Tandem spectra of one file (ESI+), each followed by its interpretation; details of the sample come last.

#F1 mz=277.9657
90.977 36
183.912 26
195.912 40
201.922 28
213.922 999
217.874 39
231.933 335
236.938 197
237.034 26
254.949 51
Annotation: Likely inorganic or metal-containing ion. (p = 0.80). Observed at 7.4 min.

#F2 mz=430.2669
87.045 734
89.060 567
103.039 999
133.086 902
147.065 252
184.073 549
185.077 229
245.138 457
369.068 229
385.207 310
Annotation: Fragments with one fitting formula: 133.086 C6H13O3+, 103.039 C4H7O3+, 89.060 C4H9O2+, 87.045 C4H7O2+. Formula: undetermined. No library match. Observed at 7.5 min.

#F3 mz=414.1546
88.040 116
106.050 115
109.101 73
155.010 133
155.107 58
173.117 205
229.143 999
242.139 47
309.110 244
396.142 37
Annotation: Fragments with one fitting formula: 109.101 C8H13+, 106.050 C3H8NO3+, 88.040 C3H6NO2+. Tentative formulas, best first: C20H25NNaO7+, score 0.12. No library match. Observed at 7.5 min.

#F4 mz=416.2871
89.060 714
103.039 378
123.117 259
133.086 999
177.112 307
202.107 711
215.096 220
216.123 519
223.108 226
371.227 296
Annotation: Fragments with one fitting formula: 123.117 C9H15+, 103.039 C4H7O3+, 89.060 C4H9O2+. Formula: undetermined. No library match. Observed at 7.4 min.

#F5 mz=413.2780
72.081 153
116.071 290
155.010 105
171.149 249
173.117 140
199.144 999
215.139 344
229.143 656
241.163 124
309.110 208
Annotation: Fragments with one fitting formula: 116.071 C5H10NO2+, 72.081 C4H10N+. Formula: undetermined. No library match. Observed at 7.5 min.

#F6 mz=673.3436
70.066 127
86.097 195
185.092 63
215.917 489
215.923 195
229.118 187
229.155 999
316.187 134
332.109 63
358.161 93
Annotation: Fragments with one fitting formula: 86.097 C5H12N+, 70.066 C4H8N+. Formula: undetermined. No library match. Observed at 7.5 min.

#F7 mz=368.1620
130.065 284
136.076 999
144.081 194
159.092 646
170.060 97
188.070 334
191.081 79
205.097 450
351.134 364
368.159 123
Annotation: Tentatively Tryptophyltyrosine, NC(Cc1c[nH]c2ccccc12)C(=O)NC(Cc1ccc(O)cc1)C(=O)O or a related isomer (C20H21N3O4, [M+H]+). Class: Carboxylic acids and derivatives. (p = 0.65). Observed at 7.1 min.
Structure candidates for C20H21N3O4 [M+H]+, most likely first: Tryptophyltyrosine, NC(Cc1c[nH]c2ccccc12)C(=O)NC(Cc1ccc(O)cc1)C(=O)O (0.65); YW dipeptide, NC(Cc1ccc(O)cc1)C(=O)NC(Cc1c[nH]c2ccccc12)C(=O)O (0.04); not listed (0.31)

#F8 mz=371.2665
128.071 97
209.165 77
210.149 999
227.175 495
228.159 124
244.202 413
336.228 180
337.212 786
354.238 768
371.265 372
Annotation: Likely N'-[6-[(6-amino-6-oxohexanoyl)amino]hexyl]hexanediamide, NC(=O)CCCCC(=O)NCCCCCCNC(=O)CCCCC(N)=O (C18H34N4O4, [M+H]+). (p = 0.74). Observed at 7.2 min.
Structure candidates for C18H34N4O4 [M+H]+, most likely first: N'-[6-[(6-amino-6-oxohexanoyl)amino]hexyl]hexanediamide, NC(=O)CCCCC(=O)NCCCCCCNC(=O)CCCCC(N)=O (0.74); not listed (0.26)

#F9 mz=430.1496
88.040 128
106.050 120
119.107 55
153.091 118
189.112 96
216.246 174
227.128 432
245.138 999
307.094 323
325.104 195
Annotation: Fragments with one fitting formula: 119.107 C6H15O2+, 106.050 C3H8NO3+, 88.040 C3H6NO2+. Tentative formulas, best first: C15H29NO11P+, score 0.09. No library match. Observed at 7.3 min.

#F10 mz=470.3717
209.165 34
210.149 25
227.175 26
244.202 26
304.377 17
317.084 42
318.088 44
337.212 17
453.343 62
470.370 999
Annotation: Formula: undetermined. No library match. Observed at 7.2 min.

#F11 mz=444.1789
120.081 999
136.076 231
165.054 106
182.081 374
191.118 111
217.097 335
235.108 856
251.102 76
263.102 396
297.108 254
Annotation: [M+H]+ of C22H25N3O7; probably Asp-Phe-Tyr, NC(CC(=O)O)C(=O)NC(Cc1ccccc1)C(=O)NC(Cc1ccc(O)cc1)C(=O)O or a near isomer. (p = 0.70). Observed at 7.2 min.
Structure candidates for C22H25N3O7 [M+H]+, most likely first: Asp-Phe-Tyr, NC(CC(=O)O)C(=O)NC(Cc1ccccc1)C(=O)NC(Cc1ccc(O)cc1)C(=O)O (0.70); Phe-Asp-Tyr, NC(Cc1ccccc1)C(=O)NC(CC(=O)O)C(=O)NC(Cc1ccc(O)cc1)C(=O)O (0.03); not listed (0.27)

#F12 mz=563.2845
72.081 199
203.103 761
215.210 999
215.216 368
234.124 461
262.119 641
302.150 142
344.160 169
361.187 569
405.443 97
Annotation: Fragments with one fitting formula: 72.081 C4H10N+. Formula: undetermined. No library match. Observed at 7.2 min.

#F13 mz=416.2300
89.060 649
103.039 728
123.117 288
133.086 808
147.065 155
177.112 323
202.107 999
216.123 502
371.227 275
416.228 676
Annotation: Fragments with one fitting formula: 123.117 C9H15+, 103.039 C4H7O3+, 89.060 C4H9O2+. Tentative formulas, best first: C20H34NO8+, score 0.15. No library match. Observed at 7.5 min.

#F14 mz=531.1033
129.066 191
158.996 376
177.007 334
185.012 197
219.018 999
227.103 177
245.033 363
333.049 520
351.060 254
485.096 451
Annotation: Precursor loses CH2O2 to 485.096. Fragments with one fitting formula: 129.066 C5H9N2O2+. Formula: undetermined. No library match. Observed at 7.4 min.

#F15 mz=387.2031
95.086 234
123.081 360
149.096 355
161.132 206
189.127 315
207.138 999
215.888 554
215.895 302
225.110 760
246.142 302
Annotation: Fragments with one fitting formula: 161.132 C12H17+, 123.081 C8H11O+, 95.086 C7H11+. Formula: undetermined. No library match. Observed at 7.3 min.

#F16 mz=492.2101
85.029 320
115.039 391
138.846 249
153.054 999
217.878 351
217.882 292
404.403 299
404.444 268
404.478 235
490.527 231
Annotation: Fragments with one fitting formula: 115.039 C5H7O3+, 85.029 C4H5O2+. Formula: undetermined. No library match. Observed at 7.3 min.

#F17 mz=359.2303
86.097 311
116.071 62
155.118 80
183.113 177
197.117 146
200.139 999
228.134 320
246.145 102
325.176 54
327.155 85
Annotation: Tentatively Asn-Leu-Ile, CCC(C)C(NC(=O)C(CC(C)C)NC(=O)C(N)CC(N)=O)C(=O)O or a related isomer (C16H30N4O5, [M+H]+). Class: Polypeptides. (p = 0.52). Observed at 7.4 min.

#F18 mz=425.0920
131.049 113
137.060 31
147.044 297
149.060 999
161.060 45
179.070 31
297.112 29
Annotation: Tentative formulas, best first: C20H17N4O5S+, score 0.36. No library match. Observed at 7.3 min.

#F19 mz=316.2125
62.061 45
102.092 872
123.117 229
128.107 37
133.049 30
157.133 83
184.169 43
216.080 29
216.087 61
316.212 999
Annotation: Ion C16H30NO5+, likely [M+H]+ of C16H29NO5; structure open. (p = 0.88). Observed at 7.4 min.
Structure candidates for C16H29NO5 [M+H]+, most likely first: COC(=O)CCC(=O)OCCN1C(C)(C)CC(O)CC1(C)C (0.11); CC1(C)CC(OC(=O)CCCC(=O)O)CC(C)(C)N1CCO (in silico) (0.03); COC(=O)CCC(=O)OC1CC(C)(C)N(CCO)C(C)(C)C1 (in silico) (0.03); not listed (0.83)

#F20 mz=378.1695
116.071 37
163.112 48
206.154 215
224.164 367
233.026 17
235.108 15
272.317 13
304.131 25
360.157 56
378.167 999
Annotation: Fragments with one fitting formula: 116.071 C5H10NO2+. Tentative formulas, best first: C16H29NO7P+, score 0.18. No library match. Observed at 7.2 min.

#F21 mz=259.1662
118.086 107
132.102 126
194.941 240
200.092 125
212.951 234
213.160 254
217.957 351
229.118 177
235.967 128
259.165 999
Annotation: Precursor loses C3H9N to 200.092. Fragments with one fitting formula: 118.086 C5H12NO2+. Formula: undetermined. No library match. Observed at 7.3 min.

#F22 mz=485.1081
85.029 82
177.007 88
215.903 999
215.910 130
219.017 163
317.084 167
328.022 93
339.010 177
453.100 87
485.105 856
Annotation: Fragments with one fitting formula: 85.029 C4H5O2+. Formula: undetermined. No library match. Observed at 7.3 min.

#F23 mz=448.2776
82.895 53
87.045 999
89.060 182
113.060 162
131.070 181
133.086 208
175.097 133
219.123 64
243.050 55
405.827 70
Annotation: Best ion formula, uncertain: C18H42NO11+. (p = 0.66). Observed at 7.5 min.

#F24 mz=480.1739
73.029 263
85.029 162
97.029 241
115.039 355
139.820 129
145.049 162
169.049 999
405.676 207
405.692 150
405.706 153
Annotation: Fragments with one fitting formula: 115.039 C5H7O3+, 97.029 C5H5O2+, 85.029 C4H5O2+, 73.029 C3H5O2+. Formula: undetermined. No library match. Observed at 7.5 min.

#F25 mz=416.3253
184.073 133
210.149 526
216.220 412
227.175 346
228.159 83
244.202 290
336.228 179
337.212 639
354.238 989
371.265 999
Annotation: Formula: undetermined. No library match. Observed at 7.1 min.

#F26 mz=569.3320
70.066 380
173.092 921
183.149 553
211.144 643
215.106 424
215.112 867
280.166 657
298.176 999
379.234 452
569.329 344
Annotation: Fragments with one fitting formula: 173.092 C7H13N2O3+, 70.066 C4H8N+. Formula: undetermined. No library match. Observed at 7.4 min.

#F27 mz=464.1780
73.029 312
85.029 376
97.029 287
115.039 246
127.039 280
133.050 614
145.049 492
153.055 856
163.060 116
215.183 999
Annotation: Tentatively Gaultherin, COC(=O)c1ccccc1OC1OC(COC2OCC(O)C(O)C2O)C(O)C(O)C1O or a related isomer (C19H26O12, [M+NH4]+). (p = 0.62). Observed at 7.2 min.
Structure candidates for C19H26O12 [M+NH4]+, most likely first: Gaultherin, COC(=O)c1ccccc1OC1OC(COC2OCC(O)C(O)C2O)C(O)C(O)C1O (0.62); not listed (0.38)

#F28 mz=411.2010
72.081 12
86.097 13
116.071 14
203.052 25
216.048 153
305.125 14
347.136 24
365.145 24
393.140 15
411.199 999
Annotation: Fragments with one fitting formula: 116.071 C5H10NO2+, 86.097 C5H12N+, 72.081 C4H10N+. Formula: undetermined. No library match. Observed at 7.5 min.

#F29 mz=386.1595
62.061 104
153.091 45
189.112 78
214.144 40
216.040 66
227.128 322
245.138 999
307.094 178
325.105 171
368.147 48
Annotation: A weak lead: LPE 9:1;O2, C14H28NO9P, [M+H]+. (p = 0.79). Observed at 7.5 min.

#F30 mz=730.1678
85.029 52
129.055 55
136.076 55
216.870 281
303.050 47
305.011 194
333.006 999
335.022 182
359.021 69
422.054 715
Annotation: Fragments with one fitting formula: 129.055 C6H9O3+, 85.029 C4H5O2+. Formula: undetermined. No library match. Observed at 7.2 min.

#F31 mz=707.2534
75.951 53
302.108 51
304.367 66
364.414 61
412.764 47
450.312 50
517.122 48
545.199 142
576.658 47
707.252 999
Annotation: Precursor loses C6H10O5 to 545.199. Best ion formula, uncertain: C32H44NaO16+. Observed at 7.4 min.

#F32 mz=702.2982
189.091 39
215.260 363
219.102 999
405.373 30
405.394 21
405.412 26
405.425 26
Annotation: Tentatively Clemastanin B, COc1cc(CC2COC(c3ccc(OC4OC(CO)C(O)C(O)C4O)c(OC)c3)C2CO)ccc1OC1OC(CO)C(O)C(O)C1O or a related isomer (C32H44O16, [M+NH4]+). (p = 0.52). Observed at 7.4 min.
Structure candidates for C32H44O16 [M+NH4]+, most likely first: Clemastanin B, COc1cc(CC2COC(c3ccc(OC4OC(CO)C(O)C(O)C4O)c(OC)c3)C2CO)ccc1OC1OC(CO)C(O)C(O)C1O (0.52); COc1cc(CC2COC(c3ccc(OC4OC(CO)C(O)C(OC5OC(CO)C(O)C(O)C5O)C4O)c(OC)c3)C2CO)ccc1O (0.05); COc1cc(CC2COC(c3ccc(OC4OC(COC5OC(CO)C(O)C(O)C5O)C(O)C(O)C4O)c(OC)c3)C2CO)ccc1O (0.05); not listed (0.38)

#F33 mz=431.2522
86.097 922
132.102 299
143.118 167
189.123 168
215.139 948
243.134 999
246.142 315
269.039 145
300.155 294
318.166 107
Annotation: Fragments with one fitting formula: 86.097 C5H12N+. Formula: undetermined. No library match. Observed at 7.3 min.

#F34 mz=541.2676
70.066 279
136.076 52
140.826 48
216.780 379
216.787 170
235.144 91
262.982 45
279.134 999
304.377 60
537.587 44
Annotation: Best ion formula, uncertain: C28H37N4O7+. (p = 0.61). Observed at 7.2 min.

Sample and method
Source: Euploea core
MS platform: Q Exactive
Study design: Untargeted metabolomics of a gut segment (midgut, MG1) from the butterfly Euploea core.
Dataset: Euploeacore ECMG1gutsegment untargeted mzxml
